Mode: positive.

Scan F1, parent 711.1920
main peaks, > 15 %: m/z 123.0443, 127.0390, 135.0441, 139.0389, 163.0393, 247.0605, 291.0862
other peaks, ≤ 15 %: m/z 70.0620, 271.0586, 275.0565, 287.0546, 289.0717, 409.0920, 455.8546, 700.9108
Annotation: Tentatively Oc1cc(O)c2c(c1)OC(c1ccc(O)c(O)c1)C(O)C2c1c(OC2OCC(O)C(O)C2O)cc(O)c2c1OC(c1ccc(O)c(O)c1)C(O)C2 or a related isomer (C35H34O16, [M+H]+). (p = 0.50). tR 1.9 min.
Assigned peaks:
- 409.0920 C22H17O8+
- 291.0862 C15H15O6+
- 289.0717 C15H13O6+
- 287.0546 C15H11O6+
- 247.0605 C13H11O5+
- 163.0393 C9H7O3+
- 139.0389 C7H7O3+
- 135.0441 C8H7O2+
- 127.0390 C6H7O3+
- 123.0443 C7H7O2+
Chance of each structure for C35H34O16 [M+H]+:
- Oc1cc(O)c2c(c1)OC(c1ccc(O)c(O)c1)C(OC1OCC(O)C(O)C1O)C2c1c(O)cc(O)c2c1OC(c1ccc(O)c(O)c1)C(O)C2 (in silico) (0.05)
- Oc1cc(O)c2c(c1)OC(c1ccc(O)c(O)c1)C(O)C2c1c(O)cc(O)c2c1OC(c1ccc(O)c(O)c1)C(OC1OCC(O)C(O)C1O)C2 (in silico) (0.03)
- Oc1cc(O)c2c(c1)OC(c1ccc(O)c(O)c1)C(O)C2c1c(OC2OCC(O)C(O)C2O)cc(O)c2c1OC(c1ccc(O)c(O)c1)C(O)C2 (0.03)
- other (0.89)

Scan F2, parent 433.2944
main peaks, > 15 %: m/z 81.0698, 93.0700, 95.0856, 99.0806, 107.0856, 331.2267, 433.2980
other peaks, ≤ 15 %: m/z 71.0494, 83.0858, 97.1015, 105.0705, 106.0498, 109.1014, 119.0859, 121.1012, 123.0424, 125.0961, 131.0856, 135.0804, 135.1170, 139.0750, 157.1014, 159.1166, 161.0948, 163.1124, 175.1125, 205.1240, 255.1736
Annotation: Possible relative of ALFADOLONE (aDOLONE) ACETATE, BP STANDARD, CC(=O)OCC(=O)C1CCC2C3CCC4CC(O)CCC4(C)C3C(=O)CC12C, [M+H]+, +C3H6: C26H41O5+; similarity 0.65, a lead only. Ranked ion formulas (unconfirmed): C26H41O5+ (score 0.90, explains 92%). If C26H41O5+: assigned ions: 331.2267 C21H31O3+, 255.1736 C18H23O+, 175.1125 C12H15O+, 163.1124 C11H15O+, 159.1166 C12H15+, 157.1014 C12H13+, 139.0750 C8H11O2+, 135.1170 C10H15+, 135.0804 C9H11O+, 131.0856 C10H11+, 125.0961 C8H13O+, 121.1012 C9H13+, 119.0859 C9H11+, 109.1014 C8H13+, 107.0856 C8H11+, 105.0705 C8H9+, 99.0806 C6H11O+, 97.1015 C7H13+, 95.0856 C7H11+, 93.0700 C7H9+, 83.0858 C6H11+, 81.0698 C6H9+, 71.0494 C4H7O+. tR 5.5 min.

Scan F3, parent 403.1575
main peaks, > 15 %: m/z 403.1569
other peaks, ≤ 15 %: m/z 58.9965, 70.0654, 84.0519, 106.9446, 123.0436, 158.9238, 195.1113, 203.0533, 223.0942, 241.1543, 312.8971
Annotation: Losses from the precursor: C6H12O6 to 223.0942. By mass alone: 70.0654 C4H8N+. Possible markers: 70.0654 (proline immonium). tR 0.5 min.

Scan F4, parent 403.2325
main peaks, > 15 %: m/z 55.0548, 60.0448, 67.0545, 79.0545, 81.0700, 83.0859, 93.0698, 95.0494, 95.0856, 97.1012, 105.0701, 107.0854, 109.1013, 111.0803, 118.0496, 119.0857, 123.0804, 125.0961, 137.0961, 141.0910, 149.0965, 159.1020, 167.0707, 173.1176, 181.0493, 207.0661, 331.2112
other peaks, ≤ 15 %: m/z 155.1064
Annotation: By mass alone: 173.1176 C9H17O3+, 167.0707 C9H11O3+, 159.1020 C8H15O3+, 155.1064 C9H15O2+, 149.0965 C10H13O+, 141.0910 C8H13O2+, 137.0961 C9H13O+, 125.0961 C8H13O+, 123.0804 C8H11O+, 119.0857 C9H11+, 118.0496 C4H8NO3+, 111.0803 C7H11O+, 109.1013 C8H13+, 107.0854 C8H11+, 105.0701 C8H9+, 97.1012 C7H13+, 95.0856 C7H11+, 95.0494 C6H7O+, 93.0698 C7H9+, 83.0859 C6H11+, 81.0700 C6H9+, 79.0545 C6H7+, 67.0545 C5H7+, 60.0448 C2H6NO+, 55.0548 C4H7+. tR 3.9 min.

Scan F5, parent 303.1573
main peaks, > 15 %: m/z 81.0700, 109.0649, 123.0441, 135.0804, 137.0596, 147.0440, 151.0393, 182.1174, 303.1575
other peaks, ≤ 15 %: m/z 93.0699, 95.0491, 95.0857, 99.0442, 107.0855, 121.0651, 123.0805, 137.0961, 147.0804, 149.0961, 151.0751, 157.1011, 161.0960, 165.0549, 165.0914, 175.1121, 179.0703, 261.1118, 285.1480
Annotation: Losses from the precursor: H2O to 285.1480, C3H6 to 261.1118. By mass alone: 165.0914 C10H13O2+, 157.1011 C12H13+, 149.0961 C10H13O+, 137.0961 C9H13O+, 135.0804 C9H11O+, 123.0805 C8H11O+, 123.0441 C7H7O2+, 121.0651 C8H9O+, 109.0649 C7H9O+, 107.0855 C8H11+, 99.0442 C5H7O2+, 95.0857 C7H11+, 95.0491 C6H7O+, 93.0699 C7H9+, 81.0700 C6H9+. tR 4.0 min.

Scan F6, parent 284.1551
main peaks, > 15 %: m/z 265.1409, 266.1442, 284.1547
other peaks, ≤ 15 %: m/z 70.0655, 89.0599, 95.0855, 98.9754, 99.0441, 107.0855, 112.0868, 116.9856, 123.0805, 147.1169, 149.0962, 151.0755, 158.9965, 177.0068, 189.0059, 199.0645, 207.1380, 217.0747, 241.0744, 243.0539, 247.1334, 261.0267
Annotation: Ion formula probably C13H24NaO5+. The selected precursor is its M+1 isotope peak. (p = 0.51). tR 2.4 min.

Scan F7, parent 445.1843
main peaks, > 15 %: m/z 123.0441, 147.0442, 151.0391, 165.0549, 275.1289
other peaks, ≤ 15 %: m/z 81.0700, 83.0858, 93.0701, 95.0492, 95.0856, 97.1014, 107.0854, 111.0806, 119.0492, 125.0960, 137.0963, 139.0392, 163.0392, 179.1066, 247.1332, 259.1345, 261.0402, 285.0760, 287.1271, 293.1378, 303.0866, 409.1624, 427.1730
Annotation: C24H29O8+; most likely C24H28O8 as [M+H]+. No structure assigned. (p = 0.87). tR 3.9 min.
Assigned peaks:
- 303.0866 C16H15O6+
- 293.1378 C16H21O5+
- 287.1271 C17H19O4+
- 285.0760 C16H13O5+
- 275.1289 C16H19O4+
- 261.0402 C13H9O6+
- 247.1332 C15H19O3+
- 179.1066 C11H15O2+
- 165.0549 C9H9O3+
- 163.0392 C9H7O3+
- 151.0391 C8H7O3+
- 147.0442 C9H7O2+
- 139.0392 C7H7O3+
- 137.0963 C9H13O+
- 125.0960 C8H13O+
- 123.0441 C7H7O2+
- 119.0492 C8H7O+
- 111.0806 C7H11O+
- 107.0854 C8H11+
- 97.1014 C7H13+
- 95.0856 C7H11+
- 95.0492 C6H7O+
- 93.0701 C7H9+
- 83.0858 C6H11+
- 81.0700 C6H9+

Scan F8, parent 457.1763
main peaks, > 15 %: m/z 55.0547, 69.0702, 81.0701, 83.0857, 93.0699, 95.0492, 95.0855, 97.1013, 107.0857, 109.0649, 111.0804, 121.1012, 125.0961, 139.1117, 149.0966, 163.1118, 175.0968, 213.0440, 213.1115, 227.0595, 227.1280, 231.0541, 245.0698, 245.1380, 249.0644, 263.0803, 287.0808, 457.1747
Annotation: Ranked ion formulas (unconfirmed): C24H26FN2O6+ (score 0.31, explains 100%). By mass alone: 163.1118 C11H15O+, 149.0966 C10H13O+, 139.1117 C9H15O+, 125.0961 C8H13O+, 121.1012 C9H13+, 111.0804 C7H11O+, 109.0649 C7H9O+, 107.0857 C8H11+, 97.1013 C7H13+, 95.0855 C7H11+, 95.0492 C6H7O+, 93.0699 C7H9+, 83.0857 C6H11+, 81.0701 C6H9+, 69.0702 C5H9+, 55.0547 C4H7+. tR 4.3 min.

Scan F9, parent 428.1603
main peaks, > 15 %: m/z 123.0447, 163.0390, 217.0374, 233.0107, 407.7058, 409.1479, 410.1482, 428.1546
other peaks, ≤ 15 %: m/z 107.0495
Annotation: Ion formula probably C25H22N3O4+. (p = 0.73). tR 1.9 min.
Assigned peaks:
- 217.0374 C11H7NO4+•
- 163.0390 C9H7O3+
- 123.0447 C7H7O2+
- 107.0495 C7H7O+

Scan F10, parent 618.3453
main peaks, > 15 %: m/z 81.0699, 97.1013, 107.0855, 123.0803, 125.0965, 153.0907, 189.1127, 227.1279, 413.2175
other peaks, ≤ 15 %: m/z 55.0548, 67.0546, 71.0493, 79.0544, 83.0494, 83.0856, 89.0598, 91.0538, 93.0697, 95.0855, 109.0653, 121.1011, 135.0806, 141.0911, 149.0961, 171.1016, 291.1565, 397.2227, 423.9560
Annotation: Ranked ion formulas (unconfirmed): C30H52NO12+ (score 0.17, explains 100%). By mass alone: 171.1016 C9H15O3+, 149.0961 C10H13O+, 141.0911 C8H13O2+, 135.0806 C9H11O+, 125.0965 C8H13O+, 123.0803 C8H11O+, 121.1011 C9H13+, 109.0653 C7H9O+, 107.0855 C8H11+, 97.1013 C7H13+, 95.0855 C7H11+, 93.0697 C7H9+, 91.0538 C7H7+, 89.0598 C4H9O2+, 83.0856 C6H11+, 83.0494 C5H7O+, 81.0699 C6H9+, 79.0544 C6H7+, 71.0493 C4H7O+, 67.0546 C5H7+, 55.0548 C4H7+. tR 5.5 min.

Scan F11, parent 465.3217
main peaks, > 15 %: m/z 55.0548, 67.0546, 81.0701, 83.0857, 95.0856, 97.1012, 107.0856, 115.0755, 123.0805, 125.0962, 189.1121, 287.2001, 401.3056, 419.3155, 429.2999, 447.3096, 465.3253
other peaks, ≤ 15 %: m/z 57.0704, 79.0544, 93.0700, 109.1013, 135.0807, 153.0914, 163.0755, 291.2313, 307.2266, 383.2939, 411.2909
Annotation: Ranked ion formulas (unconfirmed): C27H45O6+ (score 0.71, explains 100%). If C27H45O6+: main product ions: 447.3096 C27H43O5+, 429.2999 C27H41O4+, 419.3155 C26H43O4+, 411.2909 C27H39O3+, 401.3056 C26H41O3+, 383.2939 C26H39O2+, 307.2266 C19H31O3+, 291.2313 C19H31O2+, 287.2001 C19H27O2+, 189.1121 C9H17O4+, 163.0755 C10H11O2+, 153.0914 C9H13O2+, 135.0807 C9H11O+, 125.0962 C8H13O+, 123.0805 C8H11O+, 115.0755 C6H11O2+, 109.1013 C8H13+, 107.0856 C8H11+, 97.1012 C7H13+, 95.0856 C7H11+, 93.0700 C7H9+, 83.0857 C6H11+, 81.0701 C6H9+, 79.0544 C6H7+, 67.0546 C5H7+, 57.0704 C4H9+, 55.0548 C4H7+. Losses from the precursor: 3 H2O to 411.2909, CH2O2 + H2O to 401.3056. tR 6.1 min.

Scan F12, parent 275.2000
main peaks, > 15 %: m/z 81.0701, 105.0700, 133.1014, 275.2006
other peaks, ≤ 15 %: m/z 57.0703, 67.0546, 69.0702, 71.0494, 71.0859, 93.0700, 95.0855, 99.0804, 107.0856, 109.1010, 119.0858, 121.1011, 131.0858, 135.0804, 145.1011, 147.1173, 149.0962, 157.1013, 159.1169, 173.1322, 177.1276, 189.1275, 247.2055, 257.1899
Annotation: Composition C18H27O2+; not identified further. A better scan would help confirm this. (p = 0.92). tR 6.1 min.
Assigned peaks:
- 275.2006 precursor
- 257.1899 C18H25O+ loss of H2O
- 247.2055 C17H27O+ loss of CO
- 189.1275 C13H17O+ loss of C5H10O
- 177.1276 C12H17O+ loss of C6H10O
- 173.1322 C13H17+
- 159.1169 C12H15+
- 157.1013 C12H13+
- 149.0962 C10H13O+
- 147.1173 C11H15+
- 145.1011 C11H13+
- 135.0804 C9H11O+
- 133.1014 C10H13+
- 131.0858 C10H11+
- 121.1011 C9H13+
- 119.0858 C9H11+
- 109.1010 C8H13+
- 107.0856 C8H11+
- 105.0700 C8H9+
- 99.0804 C6H11O+
- 95.0855 C7H11+
- 93.0700 C7H9+
- 81.0701 C6H9+
- 71.0859 C5H11+
- 71.0494 C4H7O+
- 69.0702 C5H9+
- 67.0546 C5H7+
- 57.0703 C4H9+

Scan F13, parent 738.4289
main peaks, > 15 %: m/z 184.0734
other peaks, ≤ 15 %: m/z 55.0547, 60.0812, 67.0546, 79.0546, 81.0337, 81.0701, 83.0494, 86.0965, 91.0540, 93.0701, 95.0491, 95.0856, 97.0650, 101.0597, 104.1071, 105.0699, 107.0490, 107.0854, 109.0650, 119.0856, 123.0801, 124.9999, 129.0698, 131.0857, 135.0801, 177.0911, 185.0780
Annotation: By mass alone: 104.1071 C5H14NO+, 91.0540 C7H7+, 86.0965 C5H12N+, 83.0494 C5H7O+, 81.0337 C5H5O+, 79.0546 C6H7+. tR 4.6 min.

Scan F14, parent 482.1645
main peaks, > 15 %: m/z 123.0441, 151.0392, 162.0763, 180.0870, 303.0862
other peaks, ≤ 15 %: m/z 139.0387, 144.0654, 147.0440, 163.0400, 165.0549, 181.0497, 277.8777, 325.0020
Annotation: Ranked ion formulas (unconfirmed): C22H28NO11+ (score 0.82, explains 89%). The first would be C22H24O11 as [M+NH4]+. If C22H28NO11+: assigned ions: 303.0862 C16H15O6+, 181.0497 C9H9O4+, 180.0870 C6H14NO5+, 165.0549 C9H9O3+, 163.0400 C9H7O3+, 162.0763 C6H12NO4+, 151.0392 C8H7O3+, 147.0440 C9H7O2+, 139.0387 C7H7O3+, 123.0441 C7H7O2+. tR 0.6 min.

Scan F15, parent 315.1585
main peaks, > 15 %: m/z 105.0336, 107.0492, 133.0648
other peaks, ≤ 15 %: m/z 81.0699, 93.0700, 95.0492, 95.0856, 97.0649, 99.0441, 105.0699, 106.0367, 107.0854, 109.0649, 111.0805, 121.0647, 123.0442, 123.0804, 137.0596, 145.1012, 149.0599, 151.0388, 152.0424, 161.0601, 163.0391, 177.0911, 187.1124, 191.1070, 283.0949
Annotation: Tentatively Platyphyllonol, O=C(CCc1ccc(O)cc1)CC(O)CCc1ccc(O)cc1 or a related isomer (C19H22O4, [M+H]+). (p = 0.54). tR 3.4 min.
Assigned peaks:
- 191.1070 C12H15O2+
- 187.1124 C13H15O+
- 177.0911 C11H13O2+
- 163.0391 C9H7O3+
- 161.0601 C10H9O2+
- 151.0388 C8H7O3+
- 149.0599 C9H9O2+
- 137.0596 C8H9O2+
- 133.0648 C9H9O+
- 123.0804 C8H11O+
- 123.0442 C7H7O2+
- 121.0647 C8H9O+
- 111.0805 C7H11O+
- 109.0649 C7H9O+
- 107.0854 C8H11+
- 107.0492 C7H7O+
- 105.0699 C8H9+
- 105.0336 C7H5O+
- 97.0649 C6H9O+
- 95.0492 C6H7O+
- 93.0700 C7H9+
- 81.0699 C6H9+
Chance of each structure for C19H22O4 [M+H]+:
- Platyphyllonol, O=C(CCc1ccc(O)cc1)CC(O)CCc1ccc(O)cc1 (0.06)
- 7-(3,4-dihydroxyphenyl)-1-(4-hydroxyphenyl)heptan-3-one, O=C(CCCCc1ccc(O)c(O)c1)CCc1ccc(O)cc1 (0.06)
- other (0.88)

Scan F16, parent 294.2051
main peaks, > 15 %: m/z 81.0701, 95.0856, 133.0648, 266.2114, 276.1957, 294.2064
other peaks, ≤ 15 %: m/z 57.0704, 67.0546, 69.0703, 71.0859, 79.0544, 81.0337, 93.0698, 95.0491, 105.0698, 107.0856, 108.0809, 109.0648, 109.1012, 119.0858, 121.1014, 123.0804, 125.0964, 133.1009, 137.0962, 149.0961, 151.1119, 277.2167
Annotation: Ion formula probably C17H28NO3+. (p = 0.84). tR 5.5 min.
Assigned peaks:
- 294.2064 precursor
- 276.1957 C17H26NO2+ loss of H2O
- 266.2114 C16H28NO2+ loss of CO
- 151.1119 C10H15O+
- 149.0961 C10H13O+
- 137.0962 C9H13O+
- 133.1009 C10H13+
- 133.0648 C9H9O+
- 125.0964 C8H13O+
- 123.0804 C8H11O+
- 121.1014 C9H13+
- 119.0858 C9H11+
- 109.1012 C8H13+
- 109.0648 C7H9O+
- 108.0809 C7H10N+
- 107.0856 C8H11+
- 105.0698 C8H9+
- 95.0856 C7H11+
- 95.0491 C6H7O+
- 93.0698 C7H9+
- 81.0701 C6H9+
- 81.0337 C5H5O+
- 79.0544 C6H7+
- 71.0859 C5H11+
- 69.0703 C5H9+
- 67.0546 C5H7+
- 57.0704 C4H9+

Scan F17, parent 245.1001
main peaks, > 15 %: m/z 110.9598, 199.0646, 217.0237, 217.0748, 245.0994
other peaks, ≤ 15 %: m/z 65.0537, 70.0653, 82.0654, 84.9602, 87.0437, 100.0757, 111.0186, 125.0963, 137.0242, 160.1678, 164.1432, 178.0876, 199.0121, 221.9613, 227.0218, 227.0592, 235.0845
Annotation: By mass alone: 111.0186 C4H3N2O2+, 100.0757 C5H10NO+, 87.0437 C4H7O2+, 82.0654 C5H8N+, 70.0653 C4H8N+. tR 0.8 min.

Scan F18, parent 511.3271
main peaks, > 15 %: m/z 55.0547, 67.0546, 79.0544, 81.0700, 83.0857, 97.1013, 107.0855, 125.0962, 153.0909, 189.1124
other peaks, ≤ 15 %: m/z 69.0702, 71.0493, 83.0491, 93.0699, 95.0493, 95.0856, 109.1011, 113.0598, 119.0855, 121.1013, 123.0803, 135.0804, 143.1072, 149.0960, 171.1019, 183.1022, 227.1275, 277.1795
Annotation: C28H47O8+; most likely C28H46O8 as [M+H]+. No structure assigned. (p = 0.75). tR 5.3 min.
Assigned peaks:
- 277.1795 C17H25O3+
- 227.1275 C12H19O4+
- 189.1124 C9H17O4+
- 183.1022 C10H15O3+
- 171.1019 C9H15O3+
- 153.0909 C9H13O2+
- 149.0960 C10H13O+
- 143.1072 C8H15O2+
- 135.0804 C9H11O+
- 125.0962 C8H13O+
- 123.0803 C8H11O+
- 121.1013 C9H13+
- 119.0855 C9H11+
- 113.0598 C6H9O2+
- 109.1011 C8H13+
- 107.0855 C8H11+
- 97.1013 C7H13+
- 95.0856 C7H11+
- 95.0493 C6H7O+
- 93.0699 C7H9+
- 83.0857 C6H11+
- 83.0491 C5H7O+
- 81.0700 C6H9+
- 79.0544 C6H7+
- 71.0493 C4H7O+
- 69.0702 C5H9+
- 67.0546 C5H7+
- 55.0547 C4H7+

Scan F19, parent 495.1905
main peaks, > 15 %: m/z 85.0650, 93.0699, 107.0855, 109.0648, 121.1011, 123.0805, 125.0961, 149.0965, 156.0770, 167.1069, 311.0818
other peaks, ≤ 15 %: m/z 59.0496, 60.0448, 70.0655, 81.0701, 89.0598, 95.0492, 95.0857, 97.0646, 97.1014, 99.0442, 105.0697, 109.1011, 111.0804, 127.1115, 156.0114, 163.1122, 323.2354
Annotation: Ranked ion formulas (unconfirmed): C22H31N4O7S+ (score 0.22, explains 100%). By mass alone: 163.1122 C11H15O+, 156.0770 C6H10N3O2+, 149.0965 C10H13O+, 127.1115 C8H15O+, 125.0961 C8H13O+, 123.0805 C8H11O+, 121.1011 C9H13+, 111.0804 C7H11O+, 109.1011 C8H13+, 109.0648 C7H9O+, 107.0855 C8H11+, 105.0697 C8H9+, 99.0442 C5H7O2+, 97.1014 C7H13+, 97.0646 C6H9O+, 95.0857 C7H11+, 95.0492 C6H7O+, 93.0699 C7H9+, 89.0598 C4H9O2+, 85.0650 C5H9O+, 81.0701 C6H9+, 70.0655 C4H8N+, 60.0448 C2H6NO+, 59.0496 C3H7O+. tR 4.2 min.

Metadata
Instrument: Q Exactive
Method: C18 RP-UHPLC Q Exactive positive
Run type: blank
Title: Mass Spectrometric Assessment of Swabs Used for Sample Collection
